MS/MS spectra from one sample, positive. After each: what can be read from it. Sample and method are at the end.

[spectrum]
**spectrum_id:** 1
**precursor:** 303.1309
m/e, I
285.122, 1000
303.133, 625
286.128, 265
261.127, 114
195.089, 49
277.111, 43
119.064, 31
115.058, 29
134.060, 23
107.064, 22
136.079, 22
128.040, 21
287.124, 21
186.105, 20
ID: Tentative composition C16H19N2O4+. This scan alone may not settle the call. RT 5.5 min.
Annotated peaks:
  303.133 C16H19N2O4+ precursor
  285.122 C16H17N2O3+
  195.089 C13H11N2+

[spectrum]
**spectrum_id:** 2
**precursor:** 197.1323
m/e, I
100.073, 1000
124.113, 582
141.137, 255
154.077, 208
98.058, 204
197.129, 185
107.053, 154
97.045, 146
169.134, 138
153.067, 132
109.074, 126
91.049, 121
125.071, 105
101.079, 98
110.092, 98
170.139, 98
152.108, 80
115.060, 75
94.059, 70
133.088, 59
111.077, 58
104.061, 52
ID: No confident formula. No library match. RT 5.7 min.

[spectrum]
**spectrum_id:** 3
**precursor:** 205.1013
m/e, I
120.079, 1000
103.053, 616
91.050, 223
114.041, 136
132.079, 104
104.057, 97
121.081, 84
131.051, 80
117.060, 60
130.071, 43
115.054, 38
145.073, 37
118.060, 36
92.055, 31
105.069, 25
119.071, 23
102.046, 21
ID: Possibly a dimer of the ion at 103.053. Candidate ion formulas, none certain: C8H17N2O2S+ (score 0.23, explains 71%). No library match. RT 5.8 min.

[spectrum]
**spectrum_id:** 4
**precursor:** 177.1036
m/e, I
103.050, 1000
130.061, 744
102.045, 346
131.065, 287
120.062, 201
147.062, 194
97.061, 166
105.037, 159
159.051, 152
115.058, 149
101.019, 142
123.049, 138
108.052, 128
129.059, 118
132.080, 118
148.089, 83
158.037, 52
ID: Tentative composition C10H13N2O+. This scan alone may not settle the call. Some main peaks are unassigned, so the spectrum may be mixed. RT 5.9 min.

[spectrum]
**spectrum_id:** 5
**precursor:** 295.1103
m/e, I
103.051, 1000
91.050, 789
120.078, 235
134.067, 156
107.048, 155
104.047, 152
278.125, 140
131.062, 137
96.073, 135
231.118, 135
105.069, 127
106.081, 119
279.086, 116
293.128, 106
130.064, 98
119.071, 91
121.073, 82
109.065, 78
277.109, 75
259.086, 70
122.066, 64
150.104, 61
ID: Candidate ion formulas, none certain: C14H19N2O3S+ (score 0.19, explains 75%). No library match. RT 5.9 min.

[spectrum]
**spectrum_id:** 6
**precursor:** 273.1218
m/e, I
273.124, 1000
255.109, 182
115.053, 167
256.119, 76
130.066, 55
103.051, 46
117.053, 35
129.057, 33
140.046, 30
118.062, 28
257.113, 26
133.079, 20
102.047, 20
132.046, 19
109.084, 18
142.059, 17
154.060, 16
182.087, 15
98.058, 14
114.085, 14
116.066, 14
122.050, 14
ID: Tentative composition C15H17N2O3+. This scan alone may not settle the call. RT 6.0 min.
Annotated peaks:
  273.124 C15H17N2O3+ precursor
  255.109 C15H15N2O2+
  132.046 C8H6NO+
  130.066 C9H8N+
  117.053 C5H9O3+
  115.053 C9H7+
  103.051 C3H7N2O2+
  98.058 C5H8NO+

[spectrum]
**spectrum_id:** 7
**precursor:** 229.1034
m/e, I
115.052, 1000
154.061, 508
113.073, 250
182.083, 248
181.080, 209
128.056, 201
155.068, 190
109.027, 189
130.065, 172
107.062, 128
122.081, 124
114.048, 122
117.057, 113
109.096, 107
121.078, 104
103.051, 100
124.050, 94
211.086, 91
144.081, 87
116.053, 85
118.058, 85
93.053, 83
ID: Fragments with one fitting formula: 93.053 C3H9O3+. No confident formula. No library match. RT 6.0 min.

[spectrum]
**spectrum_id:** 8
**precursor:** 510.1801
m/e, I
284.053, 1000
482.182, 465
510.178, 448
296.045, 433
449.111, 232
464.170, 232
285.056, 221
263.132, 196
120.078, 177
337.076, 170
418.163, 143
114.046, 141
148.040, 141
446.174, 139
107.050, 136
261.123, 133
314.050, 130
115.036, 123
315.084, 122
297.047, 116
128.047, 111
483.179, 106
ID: Losses from the precursor: CO to 482.182, CH2O2 to 464.170. Candidate ion formulas, none certain: C20H32NO14+ (score 0.20, explains 96%). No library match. RT 6.0 min.

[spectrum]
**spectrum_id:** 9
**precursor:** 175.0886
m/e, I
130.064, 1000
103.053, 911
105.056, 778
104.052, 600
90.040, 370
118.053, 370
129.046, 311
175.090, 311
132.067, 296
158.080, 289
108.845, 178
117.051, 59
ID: Losses from the precursor: C2H6O to 129.046. Candidate ion formulas, none certain: C10H11N2O+ (score 0.37, explains 56%). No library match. RT 6.1 min.

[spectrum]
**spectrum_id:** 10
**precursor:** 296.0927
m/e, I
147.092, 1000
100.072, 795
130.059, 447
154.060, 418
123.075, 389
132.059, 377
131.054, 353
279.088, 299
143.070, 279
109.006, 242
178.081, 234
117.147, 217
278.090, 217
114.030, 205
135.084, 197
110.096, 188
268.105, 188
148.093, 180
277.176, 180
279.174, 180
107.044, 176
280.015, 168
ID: No confident formula. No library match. RT 6.2 min.

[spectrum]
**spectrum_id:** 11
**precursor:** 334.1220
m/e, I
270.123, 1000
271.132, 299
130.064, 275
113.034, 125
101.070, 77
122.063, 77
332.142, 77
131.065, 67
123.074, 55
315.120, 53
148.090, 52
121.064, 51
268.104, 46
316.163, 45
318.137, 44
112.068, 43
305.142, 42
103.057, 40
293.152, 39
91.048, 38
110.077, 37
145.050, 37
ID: Candidate ion formulas, none certain: C16H20N3O3S+ (score 0.52, explains 67%). The first would be C16H19N3O3S as [M+H]+. Assuming C16H20N3O3S+: assigned ions: 268.104 C15H14N3O2+, 148.090 C5H14N3S+, 130.064 C9H8N+, 123.074 C3H11N2O3+, 122.063 C4H12NOS+, 121.064 C8H9O+, 113.034 C4H5N2O2+, 101.070 C4H9N2O+. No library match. RT 6.2 min.

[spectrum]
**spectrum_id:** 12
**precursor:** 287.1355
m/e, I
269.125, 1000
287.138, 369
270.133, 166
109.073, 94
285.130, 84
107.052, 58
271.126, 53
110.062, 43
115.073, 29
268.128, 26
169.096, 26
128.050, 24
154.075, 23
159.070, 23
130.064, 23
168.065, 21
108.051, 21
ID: Losses from the precursor: H2O to 269.125. Candidate ion formulas, none certain: C11H19N4O5+ (score 0.22, explains 60%). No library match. RT 6.2 min.

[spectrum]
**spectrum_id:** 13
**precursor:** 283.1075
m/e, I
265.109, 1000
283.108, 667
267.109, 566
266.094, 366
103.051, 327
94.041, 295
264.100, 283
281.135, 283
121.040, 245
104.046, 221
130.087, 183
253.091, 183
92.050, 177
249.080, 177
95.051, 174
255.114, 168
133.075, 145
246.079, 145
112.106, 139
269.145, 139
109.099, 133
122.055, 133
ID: Ion formula C16H15N2O3+; adduct and structure open. This ion alone may not settle the call. Some main peaks are unassigned, so the spectrum may be mixed. RT 6.3 min.

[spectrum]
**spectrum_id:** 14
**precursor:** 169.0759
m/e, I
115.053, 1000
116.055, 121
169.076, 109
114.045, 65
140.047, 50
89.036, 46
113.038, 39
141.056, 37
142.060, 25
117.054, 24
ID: Tentatively Norharman, c1ccc2c(c1)[nH]c1cnccc12 (C11H8N2, [M+H]+). RT 6.4 min.
Annotated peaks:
  169.076 C11H9N2+ precursor
  140.047 C10H6N+
  115.053 C9H7+
  89.036 C7H5+
Structure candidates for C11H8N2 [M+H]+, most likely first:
  Norharman, c1ccc2c(c1)[nH]c1cnccc12, p=59%
  5-Carboline, c1ccc2c(c1)[nH]c1ccncc12, p=5%
  other, p=36%

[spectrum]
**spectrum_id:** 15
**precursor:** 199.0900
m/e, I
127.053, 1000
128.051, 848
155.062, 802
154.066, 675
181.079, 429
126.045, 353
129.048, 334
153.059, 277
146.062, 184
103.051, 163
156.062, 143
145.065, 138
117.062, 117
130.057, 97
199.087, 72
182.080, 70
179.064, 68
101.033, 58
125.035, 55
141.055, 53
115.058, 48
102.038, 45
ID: Losses from the precursor: H2O to 181.079, CH3NO to 154.066. No confident formula. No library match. RT 6.4 min.

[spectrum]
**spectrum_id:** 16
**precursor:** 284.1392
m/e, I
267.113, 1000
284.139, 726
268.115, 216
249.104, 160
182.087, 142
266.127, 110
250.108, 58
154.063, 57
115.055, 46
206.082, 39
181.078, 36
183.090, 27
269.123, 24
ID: Reads as metal adduct ion. RT 6.4 min.

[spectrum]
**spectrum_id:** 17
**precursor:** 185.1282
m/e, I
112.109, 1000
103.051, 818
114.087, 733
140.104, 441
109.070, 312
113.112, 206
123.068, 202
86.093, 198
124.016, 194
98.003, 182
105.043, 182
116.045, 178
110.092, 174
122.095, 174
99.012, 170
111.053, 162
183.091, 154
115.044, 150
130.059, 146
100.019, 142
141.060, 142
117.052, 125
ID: Tentative composition C9H17N2O2+. Some main peaks are unassigned, so the spectrum may be mixed. RT 6.4 min.

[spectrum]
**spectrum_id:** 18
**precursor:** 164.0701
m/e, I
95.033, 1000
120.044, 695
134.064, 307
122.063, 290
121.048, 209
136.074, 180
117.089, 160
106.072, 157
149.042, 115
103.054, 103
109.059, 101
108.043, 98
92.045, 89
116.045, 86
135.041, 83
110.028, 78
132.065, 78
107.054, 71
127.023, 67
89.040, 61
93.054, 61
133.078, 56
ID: Tentative composition C9H10NO2+. Some main peaks are unassigned, so the spectrum may be mixed. RT 6.6 min.

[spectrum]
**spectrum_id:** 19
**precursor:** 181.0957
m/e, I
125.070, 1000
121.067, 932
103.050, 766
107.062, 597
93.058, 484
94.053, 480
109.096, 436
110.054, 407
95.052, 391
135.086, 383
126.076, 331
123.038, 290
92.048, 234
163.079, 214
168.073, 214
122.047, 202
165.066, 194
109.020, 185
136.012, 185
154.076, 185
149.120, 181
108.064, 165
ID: Ion formula C9H13N2O2+; adduct and structure open. May be an in-source fragment. RT 6.6 min.

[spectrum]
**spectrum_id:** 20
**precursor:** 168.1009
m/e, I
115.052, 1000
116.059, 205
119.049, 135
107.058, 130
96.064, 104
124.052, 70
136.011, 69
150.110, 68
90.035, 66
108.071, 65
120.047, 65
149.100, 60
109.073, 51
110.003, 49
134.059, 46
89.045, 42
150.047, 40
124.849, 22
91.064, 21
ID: Tentative composition C9H14NO2+. This scan alone may not settle the call. RT 6.8 min.
Annotated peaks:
  134.059 C8H8NO+
  119.049 C8H7O+
  115.052 C9H7+
  90.035 C6H4N+

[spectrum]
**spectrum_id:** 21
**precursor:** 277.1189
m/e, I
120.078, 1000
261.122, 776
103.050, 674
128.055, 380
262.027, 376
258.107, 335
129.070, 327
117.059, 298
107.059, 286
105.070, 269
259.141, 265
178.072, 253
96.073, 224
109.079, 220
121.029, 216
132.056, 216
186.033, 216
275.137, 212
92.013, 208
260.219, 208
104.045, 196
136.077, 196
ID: Candidate ion formulas, none certain: C14H17N2O4+ (score 0.42, explains 59%). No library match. RT 6.9 min.

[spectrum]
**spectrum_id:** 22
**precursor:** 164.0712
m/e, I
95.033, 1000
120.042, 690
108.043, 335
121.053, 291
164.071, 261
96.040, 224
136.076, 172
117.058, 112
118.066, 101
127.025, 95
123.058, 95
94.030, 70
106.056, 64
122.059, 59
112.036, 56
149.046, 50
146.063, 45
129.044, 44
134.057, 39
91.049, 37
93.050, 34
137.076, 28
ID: Likely formula C9H9NO2 ([M+H]+, ion C9H10NO2+). Some main peaks are unassigned, so the spectrum may be mixed. RT 6.9 min.

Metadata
Organism or sample type: Bacteria (unidentified marine isolate)
Instrument: micrOTOF-Q II
Run details: method: C18 reverse phase, ESI positive, micrOTOF-Q II; medium: A1 liquid medium; extract: ethyl acetate; insecticidal activity class: C; material: bacterial culture extract
Title: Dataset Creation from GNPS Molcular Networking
